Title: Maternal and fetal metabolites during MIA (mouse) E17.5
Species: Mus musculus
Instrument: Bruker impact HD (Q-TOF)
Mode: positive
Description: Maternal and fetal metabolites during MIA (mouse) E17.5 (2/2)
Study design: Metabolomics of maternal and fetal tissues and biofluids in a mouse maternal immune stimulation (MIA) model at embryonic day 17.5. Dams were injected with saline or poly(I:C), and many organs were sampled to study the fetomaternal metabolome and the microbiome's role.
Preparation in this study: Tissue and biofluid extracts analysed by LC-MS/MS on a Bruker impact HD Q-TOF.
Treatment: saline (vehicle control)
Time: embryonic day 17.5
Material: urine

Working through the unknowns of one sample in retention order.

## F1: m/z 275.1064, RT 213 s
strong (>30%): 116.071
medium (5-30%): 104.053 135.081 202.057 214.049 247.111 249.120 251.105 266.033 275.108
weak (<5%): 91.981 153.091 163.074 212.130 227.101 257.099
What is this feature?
Best ion formula, uncertain: C11H19N2O4S+. Likely class: Carboxylic acids and derivatives.
Candidates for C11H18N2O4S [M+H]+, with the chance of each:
- CC(NC(=O)CCS)C(=O)N1CCCC1C(=O)O 8%
- CSCCC(NC=O)C(=O)N1CCCC1C(=O)O (in silico) 3%
- not listed 89%

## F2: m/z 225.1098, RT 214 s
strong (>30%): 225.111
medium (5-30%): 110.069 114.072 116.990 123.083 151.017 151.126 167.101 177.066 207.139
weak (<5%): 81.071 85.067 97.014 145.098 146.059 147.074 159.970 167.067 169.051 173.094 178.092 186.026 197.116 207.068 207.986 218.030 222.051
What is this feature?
Best ion formula, uncertain: C10H18NaO4+. This ion alone may not settle the call.

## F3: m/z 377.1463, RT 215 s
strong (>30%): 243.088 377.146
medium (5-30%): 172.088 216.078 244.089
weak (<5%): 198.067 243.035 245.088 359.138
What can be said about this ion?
[M+H]+ of C17H20N4O6; best candidate, uncertain: Riboflavin, Cc1cc2nc3c(=O)[nH]c(=O)nc-3n(CC(O)C(O)C(O)CO)c2cc1C. Likely class: Pteridines and derivatives.
Candidates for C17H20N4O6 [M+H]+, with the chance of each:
- Riboflavin, Cc1cc2nc3c(=O)[nH]c(=O)nc-3n(CC(O)C(O)C(O)CO)c2cc1C 60%
- not listed 40%

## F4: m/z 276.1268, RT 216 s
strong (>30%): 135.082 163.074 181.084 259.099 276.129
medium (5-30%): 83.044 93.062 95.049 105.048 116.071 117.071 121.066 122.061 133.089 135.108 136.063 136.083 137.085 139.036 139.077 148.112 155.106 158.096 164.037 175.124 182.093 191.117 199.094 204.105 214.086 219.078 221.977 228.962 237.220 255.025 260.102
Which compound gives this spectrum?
Ion C12H22NO4S+, likely [M+NH4]+ of C12H18O4S; structure open. A better scan would help confirm this.

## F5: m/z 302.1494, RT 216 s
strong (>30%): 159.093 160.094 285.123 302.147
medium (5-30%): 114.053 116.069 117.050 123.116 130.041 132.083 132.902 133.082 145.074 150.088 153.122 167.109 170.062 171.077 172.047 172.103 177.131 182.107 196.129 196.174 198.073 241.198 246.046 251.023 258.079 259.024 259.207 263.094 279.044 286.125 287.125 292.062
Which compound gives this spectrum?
The ion is C16H20N3O3+.

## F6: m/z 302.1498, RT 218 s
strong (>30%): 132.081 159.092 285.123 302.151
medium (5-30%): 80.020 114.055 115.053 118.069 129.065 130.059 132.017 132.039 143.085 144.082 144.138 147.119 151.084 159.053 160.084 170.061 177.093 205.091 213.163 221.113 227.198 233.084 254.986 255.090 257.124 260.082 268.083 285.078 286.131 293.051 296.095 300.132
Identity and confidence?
Likely trp-pro, NC(Cc1c[nH]c2ccccc12)C(=O)N1CCCC1C(=O)O or a close isomer (C16H19N3O3, [M+H]+). Likely class: Carboxylic acids and derivatives.
Candidates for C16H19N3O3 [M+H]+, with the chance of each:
- trp-pro, NC(Cc1c[nH]c2ccccc12)C(=O)N1CCCC1C(=O)O 79%
- NC(Cc1cc2ccccc2[nH]1)C(=O)N1CCCC1C(=O)O 6%
- not listed 15%

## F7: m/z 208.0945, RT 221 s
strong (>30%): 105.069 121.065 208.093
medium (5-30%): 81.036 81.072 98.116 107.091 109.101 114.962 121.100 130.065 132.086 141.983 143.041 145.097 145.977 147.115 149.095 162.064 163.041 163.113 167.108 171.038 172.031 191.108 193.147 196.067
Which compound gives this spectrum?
The ion is C9H15NNaO3+. This ion alone may not settle the call. Some main peaks are unassigned, so the spectrum may be mixed.

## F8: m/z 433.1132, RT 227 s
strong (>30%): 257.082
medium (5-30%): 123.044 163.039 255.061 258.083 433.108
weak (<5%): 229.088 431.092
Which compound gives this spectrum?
Best ion formula, uncertain: C21H21O10+. A better scan would help confirm this.

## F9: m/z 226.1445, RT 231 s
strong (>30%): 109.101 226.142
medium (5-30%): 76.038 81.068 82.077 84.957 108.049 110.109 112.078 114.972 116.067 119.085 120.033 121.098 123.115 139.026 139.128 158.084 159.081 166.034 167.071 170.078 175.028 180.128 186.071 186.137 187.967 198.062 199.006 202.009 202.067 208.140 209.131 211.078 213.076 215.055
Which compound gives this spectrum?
Best ion formula, uncertain: C12H20NO3+.

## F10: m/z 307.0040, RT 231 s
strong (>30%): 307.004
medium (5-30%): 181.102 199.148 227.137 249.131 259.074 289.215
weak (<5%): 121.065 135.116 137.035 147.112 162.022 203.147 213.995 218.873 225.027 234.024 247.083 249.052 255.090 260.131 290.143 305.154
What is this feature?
The ion is C10H9ClN4NaO2S+. This ion alone may not settle the call.

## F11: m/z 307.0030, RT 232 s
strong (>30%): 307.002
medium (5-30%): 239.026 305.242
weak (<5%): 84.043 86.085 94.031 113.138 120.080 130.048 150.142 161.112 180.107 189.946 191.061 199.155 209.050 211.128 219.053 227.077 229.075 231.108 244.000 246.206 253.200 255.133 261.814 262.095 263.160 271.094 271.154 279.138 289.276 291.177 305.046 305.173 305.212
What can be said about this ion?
The ion is C10H9ClN4NaO2S+. This ion alone may not settle the call.

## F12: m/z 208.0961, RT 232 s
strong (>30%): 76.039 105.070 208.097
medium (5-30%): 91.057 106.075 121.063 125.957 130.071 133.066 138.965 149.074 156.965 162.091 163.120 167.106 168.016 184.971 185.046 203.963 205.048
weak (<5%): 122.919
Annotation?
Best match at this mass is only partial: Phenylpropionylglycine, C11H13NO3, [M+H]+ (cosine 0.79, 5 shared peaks). Ranked ion formulas (unconfirmed): C11H14NO3+ 0.58. If right, neutral C11H13NO3, [M+H]+.

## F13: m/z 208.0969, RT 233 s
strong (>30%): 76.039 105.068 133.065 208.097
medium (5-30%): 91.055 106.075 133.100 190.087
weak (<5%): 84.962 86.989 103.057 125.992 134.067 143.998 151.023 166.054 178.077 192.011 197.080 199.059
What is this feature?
The ion is C11H14NO3+. A better scan would help confirm this.

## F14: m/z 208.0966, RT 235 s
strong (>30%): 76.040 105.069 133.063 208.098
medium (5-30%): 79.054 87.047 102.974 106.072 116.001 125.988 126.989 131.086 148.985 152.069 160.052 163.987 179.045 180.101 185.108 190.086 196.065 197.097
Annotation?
[M+H]+ of C11H13NO3, probably N-acetylphenylalanine, CC(=O)NC(Cc1ccccc1)C(=O)O. Likely class: Carboxylic acids and derivatives. A better scan would help confirm this.
Candidates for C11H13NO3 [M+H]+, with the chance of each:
- N-acetylphenylalanine, CC(=O)NC(Cc1ccccc1)C(=O)O 86%
- not listed 14%

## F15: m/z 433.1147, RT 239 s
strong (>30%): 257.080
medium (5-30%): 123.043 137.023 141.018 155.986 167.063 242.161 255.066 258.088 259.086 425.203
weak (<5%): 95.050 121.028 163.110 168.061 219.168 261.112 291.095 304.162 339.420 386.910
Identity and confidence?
Best ion formula, uncertain: C21H21O10+.

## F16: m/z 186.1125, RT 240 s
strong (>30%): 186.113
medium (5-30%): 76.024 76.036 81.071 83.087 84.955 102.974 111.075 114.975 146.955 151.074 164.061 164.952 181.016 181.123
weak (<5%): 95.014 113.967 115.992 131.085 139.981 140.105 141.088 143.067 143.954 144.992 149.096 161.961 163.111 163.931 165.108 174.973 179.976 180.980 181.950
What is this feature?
The ion is C9H16NO3+.
